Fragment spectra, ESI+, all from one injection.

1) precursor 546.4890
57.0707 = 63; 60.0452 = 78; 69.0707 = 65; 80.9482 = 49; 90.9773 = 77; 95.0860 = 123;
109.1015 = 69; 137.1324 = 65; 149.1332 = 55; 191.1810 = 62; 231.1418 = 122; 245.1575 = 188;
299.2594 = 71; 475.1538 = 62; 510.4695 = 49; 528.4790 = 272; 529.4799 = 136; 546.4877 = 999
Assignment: Tentative composition C35H64NO3+. Estimated probability 0.64. Retention 1189 s.
Peak formulas, by exact mass: 546.4877 C35H64NO3+ (precursor) | 528.4790 C35H62NO2+ loss of H2O | 510.4695 C35H60NO+ loss of 2 H2O | 299.2594 C18H35O3+ | 149.1332 C11H17+ | 137.1324 C10H17+ | 109.1015 C8H13+ | 95.0860 C7H11+ | 69.0707 C5H9+ | 60.0452 C2H6NO+ | 57.0707 C4H9+

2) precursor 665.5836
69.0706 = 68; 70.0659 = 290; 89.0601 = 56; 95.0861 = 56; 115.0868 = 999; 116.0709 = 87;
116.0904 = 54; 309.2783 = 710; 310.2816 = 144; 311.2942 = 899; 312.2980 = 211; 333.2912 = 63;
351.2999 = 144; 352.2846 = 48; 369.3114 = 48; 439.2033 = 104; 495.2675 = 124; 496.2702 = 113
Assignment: Tentative composition C40H77N2O5+. Estimated probability 0.51. Retention 1190 s.
Peak formulas, by exact mass: 369.3114 C21H41N2O3+ | 352.2846 C21H38NO3+ | 333.2912 C21H37N2O+ | 311.2942 C20H39O2+ | 116.0709 C5H10NO2+ | 115.0868 C5H11N2O+ | 95.0861 C7H11+ | 70.0659 C4H8N+ | 69.0706 C5H9+

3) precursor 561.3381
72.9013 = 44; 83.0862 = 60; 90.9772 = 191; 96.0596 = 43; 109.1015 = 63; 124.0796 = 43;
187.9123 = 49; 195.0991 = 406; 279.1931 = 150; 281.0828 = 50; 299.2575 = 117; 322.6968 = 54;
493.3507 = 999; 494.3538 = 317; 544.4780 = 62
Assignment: By mass alone: 109.1015 C8H13+, 83.0862 C6H11+. Retention 1190 s.

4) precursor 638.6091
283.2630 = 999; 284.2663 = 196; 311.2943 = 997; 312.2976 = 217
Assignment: Tentative composition C40H80NO4+. Estimated probability 0.85. Retention 1192 s.
Peak formulas, by exact mass: 311.2943 C20H39O2+ | 283.2630 C18H35O2+

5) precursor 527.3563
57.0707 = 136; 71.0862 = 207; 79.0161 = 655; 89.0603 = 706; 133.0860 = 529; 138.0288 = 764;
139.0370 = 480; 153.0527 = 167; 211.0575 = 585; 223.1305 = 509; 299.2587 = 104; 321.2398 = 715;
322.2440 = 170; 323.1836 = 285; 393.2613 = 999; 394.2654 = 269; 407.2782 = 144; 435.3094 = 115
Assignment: By mass alone: 133.0860 C6H13O3+, 89.0603 C4H9O2+. Commonly read as 133.0860 (polyethylene glycol unit), 89.0603 (polyethylene glycol unit), though other structures fit. Formula candidates: C27H52NaO8+ 0.13. Retention 1193 s.

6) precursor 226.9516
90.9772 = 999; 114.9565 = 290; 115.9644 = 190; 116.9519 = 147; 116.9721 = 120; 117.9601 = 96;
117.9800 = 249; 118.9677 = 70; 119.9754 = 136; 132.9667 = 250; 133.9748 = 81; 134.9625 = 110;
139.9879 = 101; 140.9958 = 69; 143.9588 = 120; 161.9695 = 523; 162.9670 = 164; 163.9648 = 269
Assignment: Likely inorganic or metal-containing ion. Estimated probability 0.80. Retention 1194 s.

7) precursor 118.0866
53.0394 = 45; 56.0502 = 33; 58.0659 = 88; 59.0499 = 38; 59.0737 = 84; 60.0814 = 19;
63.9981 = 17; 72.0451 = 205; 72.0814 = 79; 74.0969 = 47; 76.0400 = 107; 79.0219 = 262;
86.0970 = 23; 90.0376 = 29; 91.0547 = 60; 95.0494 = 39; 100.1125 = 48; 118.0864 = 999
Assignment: The ion is C5H12NO2+. Estimated probability 0.94. Retention 1197 s.
Peak formulas, by exact mass: 118.0864 C5H12NO2+ (precursor) | 76.0400 C2H6NO2+ loss of C3H6 | 74.0969 C4H12N+ loss of CO2 | 72.0814 C4H10N+ loss of CH2O2 | 72.0451 C3H6NO+ loss of C2H6O | 60.0814 C3H10N+ loss of C2H2O2 | 59.0499 C3H7O+ loss of C2H5NO | 58.0659 C3H8N+ loss of C2H4O2 | 56.0502 C3H6N+ loss of C2H6O2 | 53.0394 C4H5+ loss of CH7NO2

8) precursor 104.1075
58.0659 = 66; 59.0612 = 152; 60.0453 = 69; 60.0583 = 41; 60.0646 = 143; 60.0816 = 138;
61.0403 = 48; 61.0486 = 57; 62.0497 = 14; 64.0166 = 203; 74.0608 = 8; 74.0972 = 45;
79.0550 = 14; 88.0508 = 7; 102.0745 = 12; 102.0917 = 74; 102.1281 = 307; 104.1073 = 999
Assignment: Mass differences fit CH2O to 74.0972, C2H6O to 58.0659. By mass alone: 102.0917 C5H12NO+. Retention 1199 s.

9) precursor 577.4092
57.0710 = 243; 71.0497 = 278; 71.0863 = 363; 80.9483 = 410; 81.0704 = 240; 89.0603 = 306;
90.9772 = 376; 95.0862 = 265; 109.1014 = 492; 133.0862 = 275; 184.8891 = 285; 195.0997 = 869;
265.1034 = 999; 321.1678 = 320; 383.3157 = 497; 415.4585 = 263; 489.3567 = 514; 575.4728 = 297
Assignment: By mass alone: 133.0862 C6H13O3+, 109.1014 C8H13+, 95.0862 C7H11+, 89.0603 C4H9O2+, 81.0704 C6H9+, 71.0497 C4H7O+. Commonly read as 133.0862 (polyethylene glycol unit), 89.0603 (polyethylene glycol unit), though other structures fit. Retention 1200 s.

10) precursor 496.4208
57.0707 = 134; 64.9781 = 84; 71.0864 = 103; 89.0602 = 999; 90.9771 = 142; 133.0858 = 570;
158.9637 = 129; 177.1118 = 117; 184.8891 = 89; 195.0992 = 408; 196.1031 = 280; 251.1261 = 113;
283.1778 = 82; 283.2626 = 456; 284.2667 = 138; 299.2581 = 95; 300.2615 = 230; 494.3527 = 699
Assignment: Tentative composition C26H58NO7+. Retention 1202 s.

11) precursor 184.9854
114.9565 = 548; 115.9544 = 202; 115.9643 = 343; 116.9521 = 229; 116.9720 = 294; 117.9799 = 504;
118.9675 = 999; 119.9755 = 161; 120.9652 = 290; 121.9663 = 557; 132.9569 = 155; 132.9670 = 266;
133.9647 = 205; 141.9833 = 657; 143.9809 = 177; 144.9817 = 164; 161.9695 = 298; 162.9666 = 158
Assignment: Likely inorganic or metal-containing ion. Estimated probability 0.80. Retention 1202 s.

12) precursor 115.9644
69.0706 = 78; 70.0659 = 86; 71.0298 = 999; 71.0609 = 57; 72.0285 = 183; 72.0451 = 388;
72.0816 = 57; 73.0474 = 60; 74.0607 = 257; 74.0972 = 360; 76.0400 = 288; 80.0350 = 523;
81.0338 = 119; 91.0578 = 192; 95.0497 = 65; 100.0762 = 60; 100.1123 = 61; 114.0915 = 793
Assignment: No confident match or formula. Retention 1203 s.

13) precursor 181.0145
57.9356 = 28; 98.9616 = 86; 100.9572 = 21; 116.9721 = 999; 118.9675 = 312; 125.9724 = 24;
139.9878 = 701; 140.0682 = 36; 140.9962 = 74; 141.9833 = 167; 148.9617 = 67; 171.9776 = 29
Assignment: Likely inorganic or metal-containing ion. Estimated probability 0.80. Retention 1205 s.

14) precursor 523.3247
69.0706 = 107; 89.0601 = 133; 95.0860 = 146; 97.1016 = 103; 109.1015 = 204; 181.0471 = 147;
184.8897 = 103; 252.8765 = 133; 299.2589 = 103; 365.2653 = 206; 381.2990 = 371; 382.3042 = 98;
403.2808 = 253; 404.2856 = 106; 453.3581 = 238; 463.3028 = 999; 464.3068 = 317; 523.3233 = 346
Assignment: [M+Na]+ of C27H48O8; a weak lead is 2,3-diacetyloxypropyl 3-acetyloxyoctadecanoate, CCCCCCCCCCCCCCCC(CC(=O)OCC(COC(C)=O)OC(C)=O)OC(C)=O or something close to it. Estimated probability 0.52. Retention 1206 s.
Peak formulas, by exact mass: 523.3233 C27H48NaO8+ (precursor) | 463.3028 C25H44NaO6+ loss of C2H4O2 | 381.2990 C21H42NaO4+ | 299.2589 C18H35O3+ | 181.0471 C7H10NaO4+ | 109.1015 C8H13+ | 97.1016 C7H13+ | 95.0860 C7H11+ | 69.0706 C5H9+
Candidates for C27H48O8 [M+Na]+, with the chance of each: 2,3-diacetyloxypropyl 12-acetyloxyoctadecanoate, CCCCCCC(CCCCCCCCCCC(=O)OCC(COC(C)=O)OC(C)=O)OC(C)=O (18%) | 2,3-diacetyloxypropyl 3-acetyloxyoctadecanoate, CCCCCCCCCCCCCCCC(CC(=O)OCC(COC(C)=O)OC(C)=O)OC(C)=O (16%) | CCCCCCCC(CCCCCCCCCC(=O)OCC(COC(C)=O)OC(C)=O)OC(C)=O (7%) | 2,3-diacetyloxypropyl 10-acetyloxyoctadecanoate, CCCCCCCCC(CCCCCCCCC(=O)OCC(COC(C)=O)OC(C)=O)OC(C)=O (5%) | 1,3-diacetyloxypropan-2-yl 12-acetyloxyoctadecanoate, CCCCCCC(CCCCCCCCCCC(=O)OC(COC(C)=O)COC(C)=O)OC(C)=O (4%) | not listed (50%)

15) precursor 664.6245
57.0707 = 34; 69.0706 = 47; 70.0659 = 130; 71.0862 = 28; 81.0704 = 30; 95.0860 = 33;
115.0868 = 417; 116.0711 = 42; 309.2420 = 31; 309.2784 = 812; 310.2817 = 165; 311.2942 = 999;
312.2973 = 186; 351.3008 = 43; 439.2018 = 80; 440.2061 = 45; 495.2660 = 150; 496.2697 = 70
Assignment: C42H82NO4+; most likely C42H82NO4 as [M]+. No structure assigned. Retention 1207 s.

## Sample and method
Source: Streptomyces nojiriensis
Acquired on: Q Exactive HF
Study design: Test upload of LC-MS data from Streptomyces nojiriensis, strain JCM3382, with three runs that appear to be replicates.
This injection: strain: JCM3382
Title: Test upload 20210730 test Data set
Tags: none
